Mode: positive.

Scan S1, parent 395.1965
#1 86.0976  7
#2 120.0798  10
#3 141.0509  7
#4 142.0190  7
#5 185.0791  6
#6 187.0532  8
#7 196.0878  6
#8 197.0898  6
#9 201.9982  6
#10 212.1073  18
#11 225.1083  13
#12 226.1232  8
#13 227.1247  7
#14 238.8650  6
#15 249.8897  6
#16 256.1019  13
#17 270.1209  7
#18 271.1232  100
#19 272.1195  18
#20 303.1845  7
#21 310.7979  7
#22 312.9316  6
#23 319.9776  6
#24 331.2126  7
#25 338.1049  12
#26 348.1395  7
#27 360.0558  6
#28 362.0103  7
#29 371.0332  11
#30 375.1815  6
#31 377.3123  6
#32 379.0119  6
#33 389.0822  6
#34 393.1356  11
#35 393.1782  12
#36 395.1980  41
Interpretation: Ion formula probably C23H27N2O4+. Much of the strong signal is not assigned to this ion. Eluted at 3.0 min.

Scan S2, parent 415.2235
#1 89.1078  3 C4H13N2+
#2 104.1390  3
#3 121.0577  4
#4 122.0350  4
#5 130.0635  9
#6 137.0590  21 C8H9O2+
#7 138.0594  8
#8 138.0816  5
#9 149.0611  5
#10 149.0986  4
#11 155.0633  3
#12 173.0306  4
#13 178.0891  4
#14 200.0532  4
#15 220.1323  41 C13H18NO2+
#16 221.1221  4
#17 237.1593  32 C13H21N2O2+
#18 238.1628  9
#19 242.0314  4
#20 250.1175  4
#21 250.1460  34
#22 254.0676  4
#23 259.2058  5 C18H27O+
#24 265.1166  4 C13H17N2O4+
#25 267.1711  21 C14H23N2O3+
#26 276.9532  4
#27 276.9822  3
#28 306.0585  4
#29 307.9769  4
#30 333.9725  5
#31 351.0423  5
#32 355.0979  4
#33 357.0355  4
#34 375.1417  4
#35 409.2072  3
#36 415.2237  100 precursor
Interpretation: Ion formula probably C23H31N2O5+. Confidence 0.52. Eluted at 3.1 min.

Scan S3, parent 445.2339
#1 89.1093  1
#2 137.0595  29 C8H9O2+
#3 138.0648  3
#4 139.0689  1
#5 179.0723  3
#6 209.0766  1
#7 249.1597  2 C14H21N2O2+
#8 250.1443  34 C14H20NO3+
#9 251.1491  4
#10 252.1510  1
#11 267.1715  40 C14H23N2O3+
#12 268.1746  8
#13 294.9898  1
#14 370.0633  1
#15 404.2289  1
#16 427.2253  1
#17 445.2335  100 precursor
Interpretation: [M+H]+ of C24H32N2O6; best candidate, uncertain: JBIR-94, COc1cc(CCC(=O)NCCCCNC(=O)CCc2ccc(O)c(OC)c2)ccc1O. Likely class: Phenols. Confidence 0.66. Eluted at 3.1 min.
Structure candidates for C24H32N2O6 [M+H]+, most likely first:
- JBIR-94, COc1cc(CCC(=O)NCCCCNC(=O)CCc2ccc(O)c(OC)c2)ccc1O 66%
- something else 34%

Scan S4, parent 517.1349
#1 118.0206  3
#2 133.0843  2
#3 135.0432  6 C8H7O2+
#4 136.0499  4
#5 162.0341  2
#6 163.0399  100 C9H7O3+
#7 164.0400  15
#8 167.1226  2
#9 173.1117  2
#10 175.1202  2
#11 181.0446  2
#12 199.0895  3
#13 222.9961  2
#14 288.1909  3
#15 334.8960  3
#16 337.1015  3
#17 345.0140  2
#18 397.0818  2
#19 435.0653  2
#20 435.1000  4
#21 483.2357  2
#22 499.1347  10
#23 514.6526  3
Interpretation: Tentatively Isochlorogenic acid A, O=C(C=Cc1ccc(O)c(O)c1)OC1CC(O)(C(=O)O)CC(OC(=O)C=Cc2ccc(O)c(O)c2)C1O or a related isomer (C25H24O12, [M+H]+). Confidence 0.58. Eluted at 3.1 min.
Structure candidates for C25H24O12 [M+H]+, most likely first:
- Isochlorogenic acid A, O=C(C=Cc1ccc(O)c(O)c1)OC1CC(O)(C(=O)O)CC(OC(=O)C=Cc2ccc(O)c(O)c2)C1O 7%
- Cynarin, O=C(C=Cc1ccc(O)c(O)c1)OC1CC(OC(=O)C=Cc2ccc(O)c(O)c2)(C(=O)O)CC(O)C1O 5%
- O=C(C=Cc1ccc(O)c(O)c1)OC1CC(O)(C(=O)O)CC(O)C1OC(=O)C=Cc1cc(O)cc(O)c1 4%
- O=C(C=Cc1cc(O)cc(O)c1)OC1CC(O)(C(=O)O)CC(OC(=O)C=Cc2cc(O)cc(O)c2)C1O 3%
- something else 81%

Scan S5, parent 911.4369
#1 162.0555  5 C9H8NO2+
#2 208.0626  5
#3 301.0378  5
#4 305.3003  6
#5 344.1558  5
#6 344.9860  5
#7 376.1496  5
#8 388.1937  5
#9 403.0048  4
#10 450.1772  7
#11 455.0569  6
#12 467.0483  4
#13 467.2137  100
#14 468.2219  25
#15 469.2202  18
#16 477.4397  6
#17 521.0621  5 C23H13N4O11+
#18 526.1847  5
#19 543.1648  6
#20 559.1353  6
#21 568.8374  5
#22 573.9501  7
#23 586.4072  5
#24 589.1274  6 C29H26NaO12+
#25 615.1070  5
#26 686.0455  6
#27 691.2939  5
#28 694.1860  5
#29 711.4557  7
#30 719.5958  5
#31 749.4645  6
#32 751.4436  8
#33 770.6327  6
#34 796.4675  5
#35 799.2612  5
#36 806.3806  4
Interpretation: [2M+Na]+ of C24H32N2O6; best candidate, uncertain: JBIR-94, COc1cc(CCC(=O)NCCCCNC(=O)CCc2ccc(O)c(OC)c2)ccc1O. This ion alone may not settle the call. Confidence 0.51. Eluted at 3.1 min.

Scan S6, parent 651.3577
#1 85.9814  5
#2 86.0988  5
#3 135.1169  5 C10H15+
#4 145.0270  5
#5 147.0458  4
#6 152.9769  5
#7 161.1310  7
#8 202.0723  7 C8H12NO5+
#9 212.1285  8 C11H18NO3+
#10 229.0481  5
#11 260.9208  5
#12 303.9336  5
#13 313.0218  6
#14 337.0575  4
#15 337.1045  100
#16 338.1142  20 C18H16N3O4+
#17 358.8421  5
#18 359.1927  9
#19 396.1158  5
#20 425.1276  5 C17H21N4O9+
#21 455.2709  5
#22 463.2765  4 C20H39N4O8+
#23 466.0351  5
#24 527.1806  5
#25 527.2789  5 C29H39N2O7+
#26 534.0291  5
#27 535.2321  6 C26H35N2O10+
#28 563.9454  4
#29 567.3276  5 C29H47N2O9+ (C3H4N2O lost)
#30 592.3824  8
#31 611.9201  5
#32 633.3379  8
#33 633.3820  6
#34 634.3551  5
#35 634.3889  5
#36 649.2833  5
Interpretation: Ion formula probably C32H51N4O10+. This scan alone may not settle the call. Confidence 0.59. Eluted at 3.2 min.
Structure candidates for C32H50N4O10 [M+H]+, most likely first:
- CC(C)CC(NC(=O)C(Cc1ccccc1)NCC(=O)C(O)C(O)C(O)CO)C(=O)NC(CC(C)C)C(=O)N1CCCC1C(=O)O (in silico) 10%
- something else 90%

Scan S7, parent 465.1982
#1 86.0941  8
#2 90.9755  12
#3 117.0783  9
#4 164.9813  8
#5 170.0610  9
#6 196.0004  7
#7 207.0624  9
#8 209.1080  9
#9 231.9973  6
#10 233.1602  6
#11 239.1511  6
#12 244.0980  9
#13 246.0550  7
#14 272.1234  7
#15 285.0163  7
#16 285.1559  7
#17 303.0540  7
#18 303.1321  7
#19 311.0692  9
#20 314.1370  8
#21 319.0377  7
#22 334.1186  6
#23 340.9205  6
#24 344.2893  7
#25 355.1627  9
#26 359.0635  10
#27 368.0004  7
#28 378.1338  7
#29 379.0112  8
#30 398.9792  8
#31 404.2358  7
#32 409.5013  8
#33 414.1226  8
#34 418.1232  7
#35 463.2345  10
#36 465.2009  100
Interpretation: Ion formula probably C24H30N2NaO6+. This ion alone may not settle the call. Eluted at 3.3 min.

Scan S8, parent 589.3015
#1 164.0715  5 C9H10NO2+
#2 211.1245  4 C14H15N2+
#3 283.1457  3
#4 343.1664  100 C19H23N2O4+
#5 344.1691  19
#6 345.1739  2
#7 464.2179  2
#8 465.2303  2
#9 466.2303  3
#10 587.2866  4
#11 589.3031  39 precursor
Interpretation: [M+H]+ of C33H40N4O6; best candidate, uncertain: C=CC1=C(C)C(CC2=NC(=Cc3[nH]c(CC4NC(=O)C(C)=C4CC)c(C)c3CCC(=O)O)C(CCC(=O)O)=C2C)NC1=O. Confidence 0.62. Eluted at 3.6 min.
Structure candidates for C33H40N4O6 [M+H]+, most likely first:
- C=CC1=C(C)C(CC2=NC(=Cc3[nH]c(CC4NC(=O)C(C)=C4CC)c(C)c3CCC(=O)O)C(CCC(=O)O)=C2C)NC1=O 62%
- something else 38%

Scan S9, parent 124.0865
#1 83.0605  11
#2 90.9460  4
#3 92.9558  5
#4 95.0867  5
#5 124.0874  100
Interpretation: Ion formula probably C6H10N3+. Eluted at 3.8 min.

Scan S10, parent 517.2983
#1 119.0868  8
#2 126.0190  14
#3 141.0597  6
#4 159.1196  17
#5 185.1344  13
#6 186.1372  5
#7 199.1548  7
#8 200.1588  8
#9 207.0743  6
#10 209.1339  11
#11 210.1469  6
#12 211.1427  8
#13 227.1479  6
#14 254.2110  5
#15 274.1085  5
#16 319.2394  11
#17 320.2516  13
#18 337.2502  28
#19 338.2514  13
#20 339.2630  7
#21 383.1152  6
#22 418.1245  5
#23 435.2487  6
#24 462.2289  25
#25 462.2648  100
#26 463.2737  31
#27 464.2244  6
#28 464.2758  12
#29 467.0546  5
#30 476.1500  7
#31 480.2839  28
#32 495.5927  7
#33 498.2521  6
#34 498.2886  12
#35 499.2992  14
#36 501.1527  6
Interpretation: Low-mass fragments fit 126.0190 C5H4NO3+, 119.0868 C9H11+. Eluted at 3.8 min.

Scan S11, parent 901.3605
#1 164.8783  6
#2 181.0880  6
#3 229.0871  7 C14H13O3+
#4 254.0938  5
#5 297.1266  6
#6 322.8484  7
#7 323.1669  7
#8 325.1536  5
#9 354.8663  8
#10 387.1001  5
#11 424.2014  8
#12 459.0161  8
#13 471.0489  7
#14 487.1840  5
#15 494.3385  6
#16 527.6019  6
#17 531.9749  5
#18 554.1674  9
#19 560.2284  6
#20 570.9647  7
#21 576.1828  7
#22 587.2137  5
#23 589.7468  6
#24 597.2145  5
#25 677.9356  5
#26 693.1695  8
#27 715.1765  8 C39H32NaO12+
#28 718.9218  6
#29 733.7818  7
#30 755.2631  6
#31 766.3090  9
#32 797.1056  6
#33 821.1666  7
#34 826.9578  9
#35 898.8478  8
#36 901.3668  100 precursor
Interpretation: Ion formula probably C48H54N4NaO12+. This ion alone may not settle the call. Confidence 0.71. Eluted at 3.8 min.

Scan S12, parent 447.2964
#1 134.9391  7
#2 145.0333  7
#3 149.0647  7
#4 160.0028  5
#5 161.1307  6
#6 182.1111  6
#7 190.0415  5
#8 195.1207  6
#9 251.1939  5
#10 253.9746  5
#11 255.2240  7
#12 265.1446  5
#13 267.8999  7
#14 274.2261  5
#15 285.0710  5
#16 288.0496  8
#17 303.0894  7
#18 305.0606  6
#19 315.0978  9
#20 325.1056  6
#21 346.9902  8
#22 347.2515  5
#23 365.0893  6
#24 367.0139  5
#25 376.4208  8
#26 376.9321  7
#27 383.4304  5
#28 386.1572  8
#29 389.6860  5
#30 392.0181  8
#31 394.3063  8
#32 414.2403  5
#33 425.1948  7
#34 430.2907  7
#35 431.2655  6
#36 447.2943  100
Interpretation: Ion formula probably C21H44NaO8+. This ion alone may not settle the call. Eluted at 3.9 min.

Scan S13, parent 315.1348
#1 105.0338  10 C7H5O+
#2 130.0639  4
#3 133.0578  4
#4 141.0140  5
#5 149.0606  100 C9H9O2+
#6 151.0636  4
#7 163.0426  5
#8 171.1370  3
#9 184.0663  7
#10 189.0453  5
#11 197.0827  3
#12 201.1003  5
#13 209.0800  4
#14 209.1223  5
#15 213.0043  4
#16 224.9457  4
#17 225.1076  12
#18 226.1438  4
#19 237.1660  5
#20 240.0790  5
#21 251.0457  5
#22 254.9952  4
#23 255.1703  7
#24 264.1142  5
#25 271.0528  5
#26 271.0922  8
#27 280.0688  6
#28 280.9710  4
#29 287.1367  14
#30 287.9284  3
#31 290.9062  3
#32 293.0593  4
#33 300.8700  3
#34 309.8936  3
#35 313.1742  3
#36 313.2126  3
Interpretation: C17H19N2O4+; most likely C17H18N2O4 as [M+H]+. No structure assigned. Confidence 0.78. Eluted at 3.9 min.

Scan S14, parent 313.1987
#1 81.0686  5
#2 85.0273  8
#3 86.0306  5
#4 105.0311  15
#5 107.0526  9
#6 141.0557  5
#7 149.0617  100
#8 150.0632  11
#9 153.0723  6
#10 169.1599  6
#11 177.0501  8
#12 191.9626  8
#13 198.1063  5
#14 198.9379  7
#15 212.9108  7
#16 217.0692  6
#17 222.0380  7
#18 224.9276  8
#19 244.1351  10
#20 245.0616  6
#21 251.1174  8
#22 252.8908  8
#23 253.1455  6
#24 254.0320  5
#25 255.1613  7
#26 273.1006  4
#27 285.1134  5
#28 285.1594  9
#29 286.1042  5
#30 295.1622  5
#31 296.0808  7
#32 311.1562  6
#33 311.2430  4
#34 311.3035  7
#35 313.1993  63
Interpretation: Ion formula probably C17H29O5+. This scan alone may not settle the call. Much of the strong signal is not assigned to this ion. Eluted at 4.0 min.

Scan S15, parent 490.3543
#1 119.0843  2
#2 121.0642  3 C8H9O+
#3 140.0787  1
#4 147.1176  3 C11H15+
#5 150.1161  2
#6 159.1157  2 C12H15+
#7 161.1338  2 C12H17+
#8 175.1475  2
#9 178.1207  2
#10 179.0152  1
#11 255.2142  6
#12 256.2210  2
#13 273.2248  15
#14 316.0860  1
#15 348.9666  2
#16 365.1206  1
#17 373.2654  2
#18 383.2926  11 C26H39O2+
#19 384.3027  3
#20 386.6784  2
#21 395.2776  2
#22 401.3155  3
#23 407.9893  1
#24 411.4884  1
#25 412.3177  12
#26 414.3249  1
#27 430.3328  46 C27H44NO3+ (C2H4O2 lost)
#28 431.3352  13
#29 431.7671  1
#30 432.3407  2
#31 439.0730  1
#32 451.2851  2
#33 472.3555  5
#34 473.3510  3
#35 487.1817  2
#36 490.3544  100 precursor
Interpretation: C29H48NO5+; most likely C29H47NO5 as [M+H]+. No structure assigned. Likely class: Steroids and steroid derivatives. Confidence 0.89. Eluted at 4.1 min.
Structure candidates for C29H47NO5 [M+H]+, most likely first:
- CC(=O)OC1CC(CO)CNC12OC1CC3C4CCC5CC(O)CCC5(C)C4CCC3(C)C1C2C (in silico) 15%
- CC(=O)OC1CCC2(C)C(CCC3C2CCC2(C)C3CC3OC4(NCC(CO)CC4O)C(C)C32)C1 (in silico) 3%
- something else 82%

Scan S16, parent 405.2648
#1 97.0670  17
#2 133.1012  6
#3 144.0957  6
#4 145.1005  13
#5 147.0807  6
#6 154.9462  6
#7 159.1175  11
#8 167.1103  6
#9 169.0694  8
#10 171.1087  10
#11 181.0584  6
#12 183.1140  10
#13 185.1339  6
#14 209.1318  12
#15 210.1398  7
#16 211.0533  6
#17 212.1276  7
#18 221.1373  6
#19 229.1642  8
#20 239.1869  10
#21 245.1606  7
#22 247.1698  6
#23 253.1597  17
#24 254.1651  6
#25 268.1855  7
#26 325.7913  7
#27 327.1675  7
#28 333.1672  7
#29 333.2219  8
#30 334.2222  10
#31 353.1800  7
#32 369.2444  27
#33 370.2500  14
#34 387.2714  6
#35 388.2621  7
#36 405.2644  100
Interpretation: Ion formula probably C24H37O5+. Eluted at 4.1 min.

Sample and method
Source: Homo sapiens
Acquired on: impact
Study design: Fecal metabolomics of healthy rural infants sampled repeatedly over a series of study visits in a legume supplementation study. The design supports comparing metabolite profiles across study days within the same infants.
This injection: method: C18 reverse phase, ESI positive, Maxis Impact HD; time: day 18; extract: ethanol-water (9:1); clinical group: healthy; material: feces
Project: Malawi Legume Study
Keywords: Stool, metabolomics
